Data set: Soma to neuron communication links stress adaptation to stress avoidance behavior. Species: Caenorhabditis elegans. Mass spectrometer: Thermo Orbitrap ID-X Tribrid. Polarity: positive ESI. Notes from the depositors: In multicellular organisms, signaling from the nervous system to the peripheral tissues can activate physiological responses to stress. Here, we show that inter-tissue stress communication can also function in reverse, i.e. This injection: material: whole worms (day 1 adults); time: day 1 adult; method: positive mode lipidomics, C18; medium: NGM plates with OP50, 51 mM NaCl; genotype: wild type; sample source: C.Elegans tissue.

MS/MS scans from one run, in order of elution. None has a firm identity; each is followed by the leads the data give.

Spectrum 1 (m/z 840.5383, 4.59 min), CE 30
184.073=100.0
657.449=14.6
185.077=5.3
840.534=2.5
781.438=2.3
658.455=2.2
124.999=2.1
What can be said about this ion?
Tentative composition C45H79NO11P+. This ion alone may not settle the call. The spectrum may be mixed.
Assigned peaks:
  m/z 840.534 C45H79NO11P+ (precursor)
  m/z 184.073 C5H15NO4P+

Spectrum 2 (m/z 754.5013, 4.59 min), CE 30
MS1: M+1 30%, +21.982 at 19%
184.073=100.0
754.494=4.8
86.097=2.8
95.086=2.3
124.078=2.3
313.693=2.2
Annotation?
Tentative composition C41H73NO9P+. This ion alone may not settle the call.
Assigned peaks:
  m/z 754.494 C41H73NO9P+ (precursor)
  m/z 184.073 C5H15NO4P+

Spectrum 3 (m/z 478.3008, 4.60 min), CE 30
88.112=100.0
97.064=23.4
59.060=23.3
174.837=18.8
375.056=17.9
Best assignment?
By mass alone: 97.064 C6H9O+, 88.112 C5H14N+, 59.060 C2H7N2+. The spectrum may be mixed.

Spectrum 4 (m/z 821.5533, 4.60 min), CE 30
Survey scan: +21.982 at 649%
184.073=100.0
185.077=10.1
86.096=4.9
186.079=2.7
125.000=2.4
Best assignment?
Likely the lipid PC 38:7;O (C46H78NO9P, [M+H]+). The selected precursor is its M+1 isotope peak.

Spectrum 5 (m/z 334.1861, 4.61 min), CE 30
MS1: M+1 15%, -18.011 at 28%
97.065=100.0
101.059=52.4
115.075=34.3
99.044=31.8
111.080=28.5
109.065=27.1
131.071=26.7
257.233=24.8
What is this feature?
Likely formula C15H24O7 ([M+NH4]+, ion C15H28NO7+).
Assigned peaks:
  m/z 131.071 C6H11O3+
  m/z 115.075 C6H11O2+
  m/z 111.080 C7H11O+
  m/z 109.065 C7H9O+
  m/z 101.059 C5H9O2+
  m/z 99.044 C5H7O2+
  m/z 97.065 C6H9O+

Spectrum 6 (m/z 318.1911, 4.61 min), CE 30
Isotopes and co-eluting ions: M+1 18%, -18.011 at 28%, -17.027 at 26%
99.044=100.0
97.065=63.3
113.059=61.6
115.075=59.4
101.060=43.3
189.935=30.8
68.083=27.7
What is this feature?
Likely formula C15H24O6 ([M+NH4]+, ion C15H28NO6+).
Assigned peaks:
  m/z 115.075 C6H11O2+
  m/z 113.059 C6H9O2+
  m/z 101.060 C5H9O2+
  m/z 99.044 C5H7O2+
  m/z 97.065 C6H9O+

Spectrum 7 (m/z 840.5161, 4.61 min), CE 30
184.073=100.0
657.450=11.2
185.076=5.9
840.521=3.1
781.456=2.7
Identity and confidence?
Tentative composition C46H76NNaO9P+. This ion alone may not settle the call. The spectrum may be mixed.
Assigned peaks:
  m/z 840.521 C46H76NNaO9P+ (precursor)
  m/z 657.450 C43H61O5+ (C3H15NNaO4P lost)

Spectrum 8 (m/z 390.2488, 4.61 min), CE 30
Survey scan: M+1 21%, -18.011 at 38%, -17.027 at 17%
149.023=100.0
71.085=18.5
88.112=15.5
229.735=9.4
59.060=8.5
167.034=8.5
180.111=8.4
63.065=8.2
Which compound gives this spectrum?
By mass alone: 71.085 C5H11+, 59.060 C2H7N2+.

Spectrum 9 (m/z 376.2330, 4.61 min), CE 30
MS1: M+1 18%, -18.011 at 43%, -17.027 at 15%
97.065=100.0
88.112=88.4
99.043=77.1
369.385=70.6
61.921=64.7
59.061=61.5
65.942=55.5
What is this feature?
Tentative composition C18H34NO7+. A better scan would help confirm this.
Assigned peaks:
  m/z 99.043 C5H7O2+
  m/z 97.065 C6H9O+
  m/z 88.112 C5H14N+

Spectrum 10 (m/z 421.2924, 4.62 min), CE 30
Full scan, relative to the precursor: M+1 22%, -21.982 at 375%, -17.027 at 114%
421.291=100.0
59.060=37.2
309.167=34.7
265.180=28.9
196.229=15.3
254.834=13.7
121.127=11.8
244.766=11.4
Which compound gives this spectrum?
Tentative composition C23H42NaO5+. This ion alone may not settle the call.

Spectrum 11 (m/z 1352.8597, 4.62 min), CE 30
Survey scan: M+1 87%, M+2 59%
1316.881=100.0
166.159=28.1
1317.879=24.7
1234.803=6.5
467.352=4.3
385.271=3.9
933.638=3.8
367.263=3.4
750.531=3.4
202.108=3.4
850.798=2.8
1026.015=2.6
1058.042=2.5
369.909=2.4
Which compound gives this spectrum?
Precursor loses HCl to 1316.881. By mass alone: 166.159 C11H20N+.

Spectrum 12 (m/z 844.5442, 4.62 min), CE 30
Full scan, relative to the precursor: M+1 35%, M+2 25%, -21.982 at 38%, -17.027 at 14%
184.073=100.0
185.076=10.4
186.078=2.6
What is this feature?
Tentative composition C46H80NNaO9P+. This ion alone may not settle the call.

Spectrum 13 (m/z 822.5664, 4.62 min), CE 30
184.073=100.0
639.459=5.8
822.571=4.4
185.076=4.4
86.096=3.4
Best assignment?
Likely formula C46H80NO9P ([M+H]+, ion C46H81NO9P+). Class: Glycerophospholipids. The spectrum may be mixed.
Assigned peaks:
  m/z 822.571 C46H81NO9P+ (precursor)
  m/z 639.459 C33H68O9P+ (C13H13N lost)
  m/z 184.073 C5H15NO4P+

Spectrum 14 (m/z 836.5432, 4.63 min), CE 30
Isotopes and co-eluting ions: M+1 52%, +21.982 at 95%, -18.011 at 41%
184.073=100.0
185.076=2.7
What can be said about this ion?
Tentatively CCCc1oc(CCCCCCCCC(=O)OCC(COP(=O)([O-])OCC[N+](C)(C)C)OC(=O)CCCC=CCC=CCC=CCC=CCCCCCO)c(C)c1C or a related isomer (C46H78NO10P, [M+H]+).
Assigned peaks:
  m/z 184.073 C5H15NO4P+

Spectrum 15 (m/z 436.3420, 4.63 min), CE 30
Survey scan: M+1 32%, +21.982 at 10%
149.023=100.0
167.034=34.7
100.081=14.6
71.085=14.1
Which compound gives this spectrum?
Likely formula C26H42O4 ([M+NH4]+, ion C26H46NO4+). Class: Benzene and substituted derivatives.
Chance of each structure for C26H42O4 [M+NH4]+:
  Dinonyl phthalate, CCCCCCCCCOC(=O)c1ccccc1C(=O)OCCCCCCCCC, p=0.11
  Octyl decyl phthalate, CCCCCCCCCCOC(=O)c1ccccc1C(=O)OCCCCCCCC, p=0.05
  1-O-heptyl 2-O-undecyl benzene-1,2-dicarboxylate, CCCCCCCCCCCOC(=O)c1ccccc1C(=O)OCCCCCCC, p=0.04
  bis(2-ethylheptyl) benzene-1,2-dicarboxylate, CCCCCC(CC)COC(=O)c1ccccc1C(=O)OCC(CC)CCCCC, p=0.03
  not listed, p=0.77
Assigned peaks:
  m/z 167.034 C8H7O4+
  m/z 149.023 C8H5O3+
  m/z 71.085 C5H11+

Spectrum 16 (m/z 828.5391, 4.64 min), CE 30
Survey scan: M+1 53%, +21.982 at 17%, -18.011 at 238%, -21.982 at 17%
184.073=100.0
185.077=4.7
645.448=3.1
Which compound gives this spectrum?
Likely formula C44H78NO11P ([M+H]+, ion C44H79NO11P+).
Chance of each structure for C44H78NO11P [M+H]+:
  CCCCCC=CCC1C(=CC2OC2CCCC(=O)OC(COC(=O)CCCCCCCCCCCCCCC)COP(=O)([O-])OCC[N+](C)(C)C)C(=O)CC1O, p=0.41
  CCCCCCC=CCCCCCCCC(=O)OCC(COP(=O)([O-])OCC[N+](C)(C)C)OC(=O)CCCC=CCC1C(=O)CC(O)C1C=CC(O)CCCCC, p=0.03
  not listed, p=0.56
Assigned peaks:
  m/z 184.073 C5H15NO4P+

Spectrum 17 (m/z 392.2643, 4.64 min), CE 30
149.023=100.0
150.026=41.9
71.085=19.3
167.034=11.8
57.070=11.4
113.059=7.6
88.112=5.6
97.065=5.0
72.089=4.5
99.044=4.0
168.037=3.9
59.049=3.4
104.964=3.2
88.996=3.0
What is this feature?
Tentative composition C19H38NO7+. This ion alone may not settle the call. The spectrum may be mixed.
Assigned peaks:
  m/z 167.034 C8H7O4+
  m/z 149.023 C8H5O3+
  m/z 113.059 C6H9O2+
  m/z 99.044 C5H7O2+
  m/z 97.065 C6H9O+
  m/z 88.112 C5H14N+
  m/z 71.085 C5H11+
  m/z 57.070 C4H9+

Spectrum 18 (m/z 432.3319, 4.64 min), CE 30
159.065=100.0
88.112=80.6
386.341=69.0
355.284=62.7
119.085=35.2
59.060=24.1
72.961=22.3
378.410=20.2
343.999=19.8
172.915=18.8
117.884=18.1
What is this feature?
The ion is C23H46NO6+. A better scan would help confirm this. The spectrum may be mixed.
Assigned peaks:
  m/z 355.284 C21H39O4+ (C2H7NO2 lost)
  m/z 159.065 C7H11O4+
  m/z 119.085 C9H11+

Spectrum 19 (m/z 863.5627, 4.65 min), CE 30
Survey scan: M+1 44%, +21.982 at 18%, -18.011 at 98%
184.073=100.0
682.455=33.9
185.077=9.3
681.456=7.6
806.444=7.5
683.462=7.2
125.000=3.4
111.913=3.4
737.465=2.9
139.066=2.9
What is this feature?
Tentative composition C48H81NO10P+. The selected precursor is its M+1 isotope peak.

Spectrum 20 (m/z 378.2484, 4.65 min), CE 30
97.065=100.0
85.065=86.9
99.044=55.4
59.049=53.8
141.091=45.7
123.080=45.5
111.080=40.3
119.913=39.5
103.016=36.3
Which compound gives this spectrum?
Tentative composition C18H36NO7+. The spectrum may be mixed.
Assigned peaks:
  m/z 141.091 C8H13O2+
  m/z 123.080 C8H11O+
  m/z 111.080 C7H11O+
  m/z 99.044 C5H7O2+
  m/z 97.065 C6H9O+
  m/z 85.065 C5H9O+
  m/z 59.049 C3H7O+

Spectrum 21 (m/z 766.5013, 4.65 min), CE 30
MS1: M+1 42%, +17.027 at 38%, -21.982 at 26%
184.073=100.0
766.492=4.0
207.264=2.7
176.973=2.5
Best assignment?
Likely the lipid PC 34:6;O (C42H72NO9P, [M+H]+).
Assigned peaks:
  m/z 766.492 C42H73NO9P+ (precursor)
  m/z 184.073 C5H15NO4P+

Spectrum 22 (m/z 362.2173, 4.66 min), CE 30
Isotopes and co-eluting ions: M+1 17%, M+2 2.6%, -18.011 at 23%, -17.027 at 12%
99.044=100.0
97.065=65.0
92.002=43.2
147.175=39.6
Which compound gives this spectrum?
Tentative composition C17H32NO7+.
Chance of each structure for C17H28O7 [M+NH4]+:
  [6-oxo-6-(2-prop-2-enoyloxyethoxy)hexyl] 6-hydroxyhexanoate, C=CC(=O)OCCOC(=O)CCCCCOC(=O)CCCCCO, p=0.44
  not listed, p=0.56
Assigned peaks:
  m/z 99.044 C5H7O2+
  m/z 97.065 C6H9O+

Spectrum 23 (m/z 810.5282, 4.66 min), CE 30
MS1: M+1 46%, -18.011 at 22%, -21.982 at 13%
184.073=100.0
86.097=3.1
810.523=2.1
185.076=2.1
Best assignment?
Likely formula C44H76NO10P ([M+H]+, ion C44H77NO10P+).
Chance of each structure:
  CCCCCCCCCCCCCCCC(=O)OCC(COP(=O)([O-])OCC[N+](C)(C)C)OC(=O)CCCC=CCC1C=CC(=O)C1=CC1OC1CCCCC as [M+H]+, p=0.04
  CCCCCC=CC=CC(=O)CCCCCCCC(=O)OC(COC(=O)CCCCCCCCc1oc(CCC)c(C)c1C)COP(=O)(O)OCC[N+](C)(C)C as [M+H]+, p=0.03
  CCC=CCC(O)C=CC=CCCCCCCCC(=O)OC(COC(=O)CCCCCCCCc1oc(CCC)c(C)c1C)COP(=O)(O)OCC[N+](C)(C)C as [M+H]+, p=0.03
  CCC=CCC(O)C=CC=CCCCCCCCC(=O)OCC(COP(=O)(O)OCC[N+](C)(C)C)OC(=O)CCCCCCCCc1oc(CCC)c(C)c1C as [M+H]+, p=0.03
  not listed, p=0.87
Assigned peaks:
  m/z 810.523 C44H77NO10P+ (precursor)
  m/z 184.073 C5H15NO4P+

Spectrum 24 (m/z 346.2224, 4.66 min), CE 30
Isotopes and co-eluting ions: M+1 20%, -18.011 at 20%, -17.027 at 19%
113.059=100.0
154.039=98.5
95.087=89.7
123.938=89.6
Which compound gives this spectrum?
Tentative composition C17H32NO6+. A better scan would help confirm this.

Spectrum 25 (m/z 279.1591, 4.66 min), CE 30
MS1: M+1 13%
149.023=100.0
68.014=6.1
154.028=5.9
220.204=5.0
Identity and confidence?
Likely formula C16H22O4 ([M+H]+, ion C16H23O4+).
Chance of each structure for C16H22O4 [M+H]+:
  Dibutyl phthalate, CCCCOC(=O)c1ccccc1C(=O)OCCCC, p=0.34
  Octyl hydrogen phthalate, CCCCCCCCOC(=O)c1ccccc1C(=O)O, p=0.04
  Diisobutyl phthalate, CC(C)COC(=O)c1ccccc1C(=O)OCC(C)C, p=0.04
  not listed, p=0.58
Assigned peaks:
  m/z 149.023 C8H5O3+ (C8H18O lost)

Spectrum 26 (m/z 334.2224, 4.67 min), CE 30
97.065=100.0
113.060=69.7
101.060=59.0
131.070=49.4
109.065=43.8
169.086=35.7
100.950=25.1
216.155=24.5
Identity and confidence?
Likely formula C16H28O6 ([M+NH4]+, ion C16H32NO6+). The spectrum may be mixed.
Assigned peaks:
  m/z 169.086 C9H13O3+ (C7H19NO3 lost)
  m/z 131.070 C6H11O3+
  m/z 113.060 C6H9O2+
  m/z 109.065 C7H9O+
  m/z 101.060 C5H9O2+
  m/z 97.065 C6H9O+

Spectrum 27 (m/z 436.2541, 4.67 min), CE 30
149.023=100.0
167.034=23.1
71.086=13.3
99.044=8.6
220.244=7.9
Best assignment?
By mass alone: 99.044 C5H7O2+, 71.086 C5H11+. The spectrum may be mixed.

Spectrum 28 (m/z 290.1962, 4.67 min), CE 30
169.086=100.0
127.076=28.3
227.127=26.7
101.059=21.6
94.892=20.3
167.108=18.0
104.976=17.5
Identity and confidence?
Tentative composition C14H28NO5+. A better scan would help confirm this. Some main peaks are unassigned, so the spectrum may be mixed. The spectrum may be mixed.

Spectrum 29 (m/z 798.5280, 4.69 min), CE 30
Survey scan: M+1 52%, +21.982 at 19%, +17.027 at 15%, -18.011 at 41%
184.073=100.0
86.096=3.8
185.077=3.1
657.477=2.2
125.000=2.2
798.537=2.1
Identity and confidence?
Likely formula C43H76NO10P ([M+H]+, ion C43H77NO10P+).
Chance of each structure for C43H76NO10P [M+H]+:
  CCCCCCCCCCCCCCC(=O)OCC(COP(=O)([O-])OCC[N+](C)(C)C)OC(=O)CCCC=CCC1C=CC(=O)C1C=CC(O)CCCCC, p=0.15
  CCCCCCCCCCCCCCC(=O)OC(COC(=O)CCCC=CCC1C=CC(=O)C1C=CC(O)CCCCC)COP(=O)([O-])OCC[N+](C)(C)C, p=0.07
  not listed, p=0.78
Assigned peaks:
  m/z 184.073 C5H15NO4P+
